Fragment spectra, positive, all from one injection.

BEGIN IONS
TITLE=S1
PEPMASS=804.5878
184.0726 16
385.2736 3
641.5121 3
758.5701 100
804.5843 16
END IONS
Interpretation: Tentative composition C47H83NO7P+. This scan alone may not settle the call. Some main peaks are unassigned, so the spectrum may be mixed. Eluted at 7.8 min.

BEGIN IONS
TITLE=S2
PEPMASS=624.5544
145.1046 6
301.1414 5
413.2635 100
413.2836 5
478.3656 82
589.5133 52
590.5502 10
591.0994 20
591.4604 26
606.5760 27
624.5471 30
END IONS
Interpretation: Tentative composition C38H74NO5+. Some main peaks are unassigned, so the spectrum may be mixed. Eluted at 7.9 min.

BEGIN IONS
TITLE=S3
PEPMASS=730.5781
135.1146 5
163.1486 5 C12H19+
184.0774 7
289.2520 11 C20H33O+
308.2921 3
325.2702 5
337.2727 9 C21H37O3+
339.2886 64 C21H39O3+
363.2868 11
365.3119 4
392.2931 11
462.2990 8 C23H45NO6P+
589.5250 13
589.5413 5
624.5988 10
627.5341 46 C41H71O4+ (loss of H10NO3P)
627.5734 2
645.5246 5
645.5464 22
649.4814 2
662.5668 50
730.5733 100 C41H81NO7P+ (precursor)
END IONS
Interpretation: Tentative composition C41H81NO7P+. This scan alone may not settle the call. Eluted at 7.9 min.

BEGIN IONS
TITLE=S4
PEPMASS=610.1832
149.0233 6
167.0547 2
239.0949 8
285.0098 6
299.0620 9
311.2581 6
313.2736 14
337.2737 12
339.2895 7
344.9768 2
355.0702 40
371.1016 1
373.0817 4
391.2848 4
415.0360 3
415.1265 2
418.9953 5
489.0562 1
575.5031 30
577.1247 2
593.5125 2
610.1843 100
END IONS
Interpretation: Likely siloxane background ion. Eluted at 7.6 min.

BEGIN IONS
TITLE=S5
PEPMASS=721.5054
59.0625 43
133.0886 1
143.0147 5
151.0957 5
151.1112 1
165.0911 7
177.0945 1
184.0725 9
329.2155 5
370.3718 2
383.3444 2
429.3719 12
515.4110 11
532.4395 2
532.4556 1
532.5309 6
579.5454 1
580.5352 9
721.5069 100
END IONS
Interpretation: Tentative composition C44H70N2O4P+. Another ion of the same compound would help confirm this. Eluted at 7.7 min.

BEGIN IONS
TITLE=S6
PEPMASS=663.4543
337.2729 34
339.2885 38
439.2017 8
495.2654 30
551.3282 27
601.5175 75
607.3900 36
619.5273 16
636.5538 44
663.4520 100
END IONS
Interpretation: Ion C42H64O4P+, likely [M+H]+ of C42H63O4P; structure open. Eluted at 7.7 min.

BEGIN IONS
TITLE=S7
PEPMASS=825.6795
184.0728 32 C5H15NO4P+
759.5294 9
760.5844 7
799.6656 66 C46H92N2O6P+ (loss of C2H2)
818.6014 52
825.6794 100 C48H94N2O6P+ (precursor)
END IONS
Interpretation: A weak lead: SM 43:3;O2, C48H93N2O6P, [M+H]+. This scan alone may not settle the call. Eluted at 7.8 min.

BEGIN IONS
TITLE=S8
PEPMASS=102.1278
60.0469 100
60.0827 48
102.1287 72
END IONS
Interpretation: Tentative composition C6H16N+. Some main peaks are unassigned, so the spectrum may be mixed. Eluted at 7.9 min.

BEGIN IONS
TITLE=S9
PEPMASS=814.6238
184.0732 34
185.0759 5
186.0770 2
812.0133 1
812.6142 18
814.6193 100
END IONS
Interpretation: Likely the lipid PC 38:3 (C46H86NO8P, [M+H]+). What was isolated is the M+2 isotope of that ion. Eluted at 7.4 min.

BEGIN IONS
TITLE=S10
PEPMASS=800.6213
184.0735 21 C5H15NO4P+
762.5999 13 C42H85NO8P+ (loss of C3H2)
800.6182 100 C45H87NO8P+ (precursor)
END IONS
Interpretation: Tentative composition C45H87NO8P+. This scan alone may not settle the call. Eluted at 7.5 min.

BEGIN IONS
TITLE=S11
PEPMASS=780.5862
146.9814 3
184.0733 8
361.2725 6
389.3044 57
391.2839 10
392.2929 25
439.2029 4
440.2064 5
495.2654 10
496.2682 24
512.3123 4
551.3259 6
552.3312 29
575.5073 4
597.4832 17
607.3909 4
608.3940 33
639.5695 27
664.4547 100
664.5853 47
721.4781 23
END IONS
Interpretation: Ion formula C45H83NO7P+; adduct and structure open. This scan alone may not settle the call. Eluted at 7.8 min.

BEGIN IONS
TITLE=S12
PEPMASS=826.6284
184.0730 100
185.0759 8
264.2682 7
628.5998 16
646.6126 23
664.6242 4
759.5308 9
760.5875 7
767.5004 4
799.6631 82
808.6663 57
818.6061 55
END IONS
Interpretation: Tentative composition C47H89NO8P+. This scan alone may not settle the call. Eluted at 7.8 min.

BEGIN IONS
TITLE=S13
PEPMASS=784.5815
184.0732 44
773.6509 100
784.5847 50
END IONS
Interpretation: Tentative composition C44H83NO8P+. Some main peaks are unassigned, so the spectrum may be mixed. Eluted at 7.7 min.

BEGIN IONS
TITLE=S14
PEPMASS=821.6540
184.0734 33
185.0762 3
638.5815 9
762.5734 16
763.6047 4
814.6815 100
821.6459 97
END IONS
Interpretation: Tentative composition C46H91N2NaO6P+. Eluted at 7.9 min.

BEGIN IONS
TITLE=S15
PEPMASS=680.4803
439.2010 4
495.2650 18 C30H40O4P+ (loss of C12H27N)
551.3278 20 C34H48O4P+ (loss of C8H19N)
601.5175 4
607.3901 27 C38H56O4P+ (loss of C4H11N)
663.4528 100 C42H64O4P+ (loss of NH3)
680.4783 8 C42H67NO4P+ (precursor)
END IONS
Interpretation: Likely Tris(2,4-di-tert-butylphenyl)phosphate, CC(C)(C)c1ccc(OP(=O)(Oc2ccc(C(C)(C)C)cc2C(C)(C)C)Oc2ccc(C(C)(C)C)cc2C(C)(C)C)c(C(C)(C)C)c1 (C42H63O4P, [M+NH4]+). Class: Organic phosphoric acids and derivatives. Eluted at 7.7 min.
Candidates for C42H63O4P [M+NH4]+, with the chance of each: 0.73 Tris(2,4-di-tert-butylphenyl)phosphate, CC(C)(C)c1ccc(OP(=O)(Oc2ccc(C(C)(C)C)cc2C(C)(C)C)Oc2ccc(C(C)(C)C)cc2C(C)(C)C)c(C(C)(C)C)c1; 0.04 tris(3,5-ditert-butylphenyl) phosphate, CC(C)(C)c1cc(OP(=O)(Oc2cc(C(C)(C)C)cc(C(C)(C)C)c2)Oc2cc(C(C)(C)C)cc(C(C)(C)C)c2)cc(C(C)(C)C)c1; 0.23 something else

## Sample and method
Organism or sample type: Homo sapiens
Study design: Human plasma lipidomics after dietary interventions: a saturated versus monounsaturated fat diet for 4 weeks, or overfeeding for 2 weeks. Runs are mostly individual plasma samples plus reference pooled samples.
This injection: material: plasma
Study: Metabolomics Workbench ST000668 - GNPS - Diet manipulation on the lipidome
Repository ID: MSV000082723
